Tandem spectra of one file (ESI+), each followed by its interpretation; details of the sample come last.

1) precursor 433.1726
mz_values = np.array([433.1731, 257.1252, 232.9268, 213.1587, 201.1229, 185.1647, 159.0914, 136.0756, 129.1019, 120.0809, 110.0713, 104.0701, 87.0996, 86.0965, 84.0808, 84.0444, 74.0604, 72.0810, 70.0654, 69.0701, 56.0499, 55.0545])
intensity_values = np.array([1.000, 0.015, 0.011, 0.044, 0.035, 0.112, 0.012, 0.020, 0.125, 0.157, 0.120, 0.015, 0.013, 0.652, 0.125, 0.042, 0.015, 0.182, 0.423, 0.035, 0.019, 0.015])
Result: Tentative composition C23H26N2NaO5+. (p = 0.70). It comes off at 211 s.
Peak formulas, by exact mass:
- 69.0701: C5H9+
- 70.0654: C4H8N+
- 72.0810: C4H10N+
- 84.0444: C4H6NO+
- 84.0808: C5H10N+
- 86.0965: C5H12N+
- 201.1229: C9H17N2O3+
- 433.1731: C23H26N2NaO5+ precursor

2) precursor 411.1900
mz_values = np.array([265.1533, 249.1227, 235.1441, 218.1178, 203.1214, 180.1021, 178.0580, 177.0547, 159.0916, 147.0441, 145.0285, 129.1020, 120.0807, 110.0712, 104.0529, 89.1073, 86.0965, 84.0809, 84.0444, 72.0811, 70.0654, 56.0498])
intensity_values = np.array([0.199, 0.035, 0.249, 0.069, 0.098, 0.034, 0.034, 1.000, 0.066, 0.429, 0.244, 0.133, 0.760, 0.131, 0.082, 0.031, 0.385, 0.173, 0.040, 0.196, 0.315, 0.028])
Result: [M+H]+ of C23H26N2O5; best candidate, uncertain: COc1cc(C=CC(=O)NCCCCNC(=O)C=Cc2ccc(O)cc2)ccc1O. Class: Cinnamic acids and derivatives. (p = 0.60). It comes off at 212 s.
Candidates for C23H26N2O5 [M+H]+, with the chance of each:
- COc1cc(C=CC(=O)NCCCCNC(=O)C=Cc2ccc(O)cc2)ccc1O (0.60)
- Coumaroyl feruloylputrescine, COc1cc(C=CC(=O)N(CCCCN)C(=O)C=Cc2ccc(O)cc2)ccc1O (0.09)
- not listed (0.31)
Peak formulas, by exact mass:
- 70.0654: C4H8N+
- 72.0811: C4H10N+
- 84.0444: C4H6NO+
- 84.0809: C5H10N+
- 86.0965: C5H12N+
- 145.0285: C9H5O2+
- 147.0441: C9H7O2+
- 159.0916: C10H11N2+
- 177.0547: C10H9O3+
- 218.1178: C13H16NO2+
- 235.1441: C13H19N2O2+

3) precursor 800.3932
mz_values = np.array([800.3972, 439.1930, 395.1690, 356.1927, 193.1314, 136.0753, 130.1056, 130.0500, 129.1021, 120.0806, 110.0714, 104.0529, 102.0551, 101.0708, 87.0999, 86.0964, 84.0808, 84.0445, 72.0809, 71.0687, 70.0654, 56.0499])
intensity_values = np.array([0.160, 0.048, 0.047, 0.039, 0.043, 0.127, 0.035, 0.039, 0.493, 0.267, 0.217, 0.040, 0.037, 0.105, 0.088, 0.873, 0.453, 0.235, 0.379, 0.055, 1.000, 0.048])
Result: Small ions: 110.0714 C5H8N3+, 101.0708 C4H9N2O+, 86.0964 C5H12N+, 84.0808 C5H10N+, 84.0445 C4H6NO+, 72.0809 C4H10N+, 70.0654 C4H8N+. Often a marker: 110.0714 (histidine immonium), 86.0964 (leucine or isoleucine immonium), 84.0808 (lysine or pipecolate immonium); isomers are possible. It comes off at 208 s.

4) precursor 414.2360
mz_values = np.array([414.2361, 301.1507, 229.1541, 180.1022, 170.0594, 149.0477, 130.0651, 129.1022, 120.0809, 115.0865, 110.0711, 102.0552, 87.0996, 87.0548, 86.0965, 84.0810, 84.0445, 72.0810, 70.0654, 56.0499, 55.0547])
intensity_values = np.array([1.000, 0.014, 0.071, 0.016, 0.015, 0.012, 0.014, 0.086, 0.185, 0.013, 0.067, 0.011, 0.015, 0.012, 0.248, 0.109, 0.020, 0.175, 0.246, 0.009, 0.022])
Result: Tentative composition C18H32N5O6+. Possibly formed in the source. (p = 0.73). It comes off at 214 s.
Peak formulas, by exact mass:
- 55.0547: C4H7+
- 70.0654: C4H8N+
- 72.0810: C4H10N+
- 84.0445: C4H6NO+
- 84.0810: C5H10N+
- 86.0965: C5H12N+
- 87.0548: C3H7N2O+
- 102.0552: C4H8NO2+
- 110.0711: C5H8N3+
- 115.0865: C5H11N2O+
- 130.0651: C9H8N+
- 170.0594: C11H8NO+
- 180.1022: C10H14NO2+
- 229.1541: C11H21N2O3+
- 301.1507: C12H21N4O5+
- 414.2361: C18H32N5O6+ precursor

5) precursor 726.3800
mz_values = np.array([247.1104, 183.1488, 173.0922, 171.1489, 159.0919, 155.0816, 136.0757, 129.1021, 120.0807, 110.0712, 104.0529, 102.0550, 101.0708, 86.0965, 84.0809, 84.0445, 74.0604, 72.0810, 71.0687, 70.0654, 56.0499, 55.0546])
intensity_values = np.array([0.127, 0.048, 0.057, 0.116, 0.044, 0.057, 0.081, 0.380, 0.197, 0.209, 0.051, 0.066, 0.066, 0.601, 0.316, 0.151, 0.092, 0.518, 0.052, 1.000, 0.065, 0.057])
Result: C34H53N7NaO9+; most likely C34H53N7O9 as [M+Na]+. No structure assigned. This ion alone may not settle the call. (p = 0.82). It comes off at 209 s.
Peak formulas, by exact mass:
- 55.0546: C4H7+
- 56.0499: C3H6N+
- 70.0654: C4H8N+
- 72.0810: C4H10N+
- 74.0604: C3H8NO+
- 84.0445: C4H6NO+
- 84.0809: C5H10N+
- 86.0965: C5H12N+
- 101.0708: C4H9N2O+
- 102.0550: C4H8NO2+
- 110.0712: C5H8N3+
- 136.0757: C8H10NO+
- 155.0816: C7H11N2O2+
- 159.0919: C10H11N2+
- 171.1489: C9H19N2O+
- 173.0922: C7H13N2O3+
- 183.1488: C10H19N2O+
- 247.1104: C16H13N3+•

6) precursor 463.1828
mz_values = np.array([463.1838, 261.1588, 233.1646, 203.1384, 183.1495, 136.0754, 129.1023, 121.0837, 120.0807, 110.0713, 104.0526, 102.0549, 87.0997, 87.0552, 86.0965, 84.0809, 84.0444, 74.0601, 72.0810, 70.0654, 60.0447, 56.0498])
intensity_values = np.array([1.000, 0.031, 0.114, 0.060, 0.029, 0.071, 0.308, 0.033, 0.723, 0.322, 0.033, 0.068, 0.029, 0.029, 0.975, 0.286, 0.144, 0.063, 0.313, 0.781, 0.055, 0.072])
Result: [M+Na]+ of C24H28N2O6; best candidate, uncertain: Diferuloyl putrescine, COc1cc(C=CC(=O)NCCCCNC(=O)C=Cc2ccc(O)c(OC)c2)ccc1O. Class: Cinnamic acids and derivatives. (p = 0.65). It comes off at 206 s.
Candidates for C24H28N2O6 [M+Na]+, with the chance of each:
- Diferuloyl putrescine, COc1cc(C=CC(=O)NCCCCNC(=O)C=Cc2ccc(O)c(OC)c2)ccc1O (0.65)
- COc1ccc(C=CC(=O)NCCCCNC(=O)C=Cc2ccc(OC)c(O)c2)cc1O (0.05)
- not listed (0.30)
Peak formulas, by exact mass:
- 56.0498: C3H6N+
- 60.0447: C2H6NO+
- 70.0654: C4H8N+
- 72.0810: C4H10N+
- 74.0601: C3H8NO+
- 84.0444: C4H6NO+
- 84.0809: C5H10N+
- 86.0965: C5H12N+
- 102.0549: C4H8NO2+
- 136.0754: C8H10NO+
- 203.1384: C9H19N2O3+
- 233.1646: C14H21N2O+
- 463.1838: C24H28N2NaO6+ precursor

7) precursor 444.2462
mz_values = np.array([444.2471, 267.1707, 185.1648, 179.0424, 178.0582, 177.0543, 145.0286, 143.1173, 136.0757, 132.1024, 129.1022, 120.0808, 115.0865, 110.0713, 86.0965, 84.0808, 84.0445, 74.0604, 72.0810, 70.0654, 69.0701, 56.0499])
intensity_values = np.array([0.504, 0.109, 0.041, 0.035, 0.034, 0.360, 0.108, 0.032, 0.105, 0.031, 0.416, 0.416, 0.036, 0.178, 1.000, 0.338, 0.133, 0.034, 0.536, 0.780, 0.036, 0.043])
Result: Tentative composition C22H35N3NaO5+. This ion alone may not settle the call. (p = 0.68). It comes off at 209 s.
Peak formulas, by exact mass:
- 56.0499: C3H6N+
- 70.0654: C4H8N+
- 72.0810: C4H10N+
- 84.0445: C4H6NO+
- 84.0808: C5H10N+
- 86.0965: C5H12N+
- 110.0713: C5H8N3+
- 136.0757: C8H10NO+
- 145.0286: C9H5O2+
- 177.0543: C10H9O3+
- 185.1648: C10H21N2O+
- 267.1707: C14H23N2O3+
- 444.2471: C22H35N3NaO5+ precursor

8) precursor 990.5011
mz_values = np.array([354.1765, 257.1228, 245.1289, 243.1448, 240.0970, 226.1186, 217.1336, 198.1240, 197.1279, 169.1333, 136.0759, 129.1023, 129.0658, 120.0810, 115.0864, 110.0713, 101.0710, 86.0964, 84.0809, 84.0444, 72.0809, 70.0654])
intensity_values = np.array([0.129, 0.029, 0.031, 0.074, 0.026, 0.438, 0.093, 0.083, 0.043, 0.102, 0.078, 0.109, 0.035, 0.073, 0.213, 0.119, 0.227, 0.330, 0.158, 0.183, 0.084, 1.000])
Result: Small ions: 169.1333 C9H17N2O+, 136.0759 C8H10NO+, 115.0864 C5H11N2O+, 110.0713 C5H8N3+, 101.0710 C4H9N2O+, 86.0964 C5H12N+, 84.0809 C5H10N+, 84.0444 C4H6NO+, 72.0809 C4H10N+, 70.0654 C4H8N+. Often a marker: 86.0964 (leucine or isoleucine immonium), 84.0809 (lysine or pipecolate immonium), 84.0444 (glutamate or glutamine fragment); isomers are possible. It comes off at 205 s.

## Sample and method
Source: Mus musculus
Acquired on: Q Exactive
Study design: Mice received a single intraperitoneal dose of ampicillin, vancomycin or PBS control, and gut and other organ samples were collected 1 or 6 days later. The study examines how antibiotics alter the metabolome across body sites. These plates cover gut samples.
This injection: extract: methanol-water (1:1); method: reverse phase C18, positive ESI, Q Exactive; material: stomach
Dataset: ABX 3D Mouse Plates 1-16
Tags: 3DMouse
Repository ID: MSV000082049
